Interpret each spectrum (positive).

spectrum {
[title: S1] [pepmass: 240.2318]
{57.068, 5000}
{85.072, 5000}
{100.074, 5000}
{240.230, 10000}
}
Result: Tentative composition C15H30NO+. Possibly formed in the source. Elutes at 168 s.

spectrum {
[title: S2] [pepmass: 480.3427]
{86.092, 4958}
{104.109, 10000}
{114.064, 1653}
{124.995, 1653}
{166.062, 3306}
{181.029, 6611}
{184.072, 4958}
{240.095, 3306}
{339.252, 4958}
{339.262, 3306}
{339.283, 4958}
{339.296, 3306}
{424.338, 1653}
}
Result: Composition C24H51NO6P+; not identified further. Elutes at 168 s.

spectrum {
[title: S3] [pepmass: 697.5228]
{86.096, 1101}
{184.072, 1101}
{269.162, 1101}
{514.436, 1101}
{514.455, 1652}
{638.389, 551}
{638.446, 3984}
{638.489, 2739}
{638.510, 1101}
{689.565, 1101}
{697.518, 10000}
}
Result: C37H75N2NaO6P+; most likely C37H75N2O6P as [M+Na]+. No structure assigned. Likely class: Sphingolipids. Elutes at 167 s.
Assigned peaks: m/z 86.096 C5H12N+; m/z 638.446 C34H66NNaO6P+ (loss of C3H9N); m/z 697.518 C37H75N2NaO6P+ precursor

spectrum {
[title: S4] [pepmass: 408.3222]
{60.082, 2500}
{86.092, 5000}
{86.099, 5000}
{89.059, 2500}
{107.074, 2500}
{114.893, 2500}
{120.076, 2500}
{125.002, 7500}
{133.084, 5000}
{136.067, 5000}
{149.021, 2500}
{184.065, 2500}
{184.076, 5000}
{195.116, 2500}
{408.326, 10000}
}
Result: Composition C21H47NO4P+; not identified further. Elutes at 168 s.

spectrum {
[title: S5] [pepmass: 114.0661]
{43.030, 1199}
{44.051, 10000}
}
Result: Composition C4H8N3O+; not identified further. Possibly formed in the source. Some main peaks are unassigned, so the spectrum may be mixed. Elutes at 167 s.

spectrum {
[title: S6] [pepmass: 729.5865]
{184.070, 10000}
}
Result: Tentative composition C41H82N2O6P+. A better scan would help confirm this. Elutes at 168 s.

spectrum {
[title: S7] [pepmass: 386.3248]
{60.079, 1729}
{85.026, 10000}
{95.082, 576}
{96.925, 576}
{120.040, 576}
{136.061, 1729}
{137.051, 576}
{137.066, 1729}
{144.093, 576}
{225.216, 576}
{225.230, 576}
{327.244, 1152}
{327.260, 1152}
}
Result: Tentative composition C22H44NO4+. A better scan would help confirm this. Some main peaks are unassigned, so the spectrum may be mixed. Elutes at 168 s.

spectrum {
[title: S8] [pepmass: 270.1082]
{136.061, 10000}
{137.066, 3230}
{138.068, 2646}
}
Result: Tentative composition C10H14N5O4+. The selected precursor is its M+2 isotope peak. Elutes at 167 s.

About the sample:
Sample origin: Homo sapiens
Acquired on: ABI Sciex 6600 TripleTOF
Run details: genotype: wild type; strain: PLC/PRF/5 (PLC) hepatocellular carcinoma cell line; material: Cultured cells; chromatography: HILIC; ACQUITY UPLC BEH Amide (100 x 2.1mm,1.7um)
Dataset: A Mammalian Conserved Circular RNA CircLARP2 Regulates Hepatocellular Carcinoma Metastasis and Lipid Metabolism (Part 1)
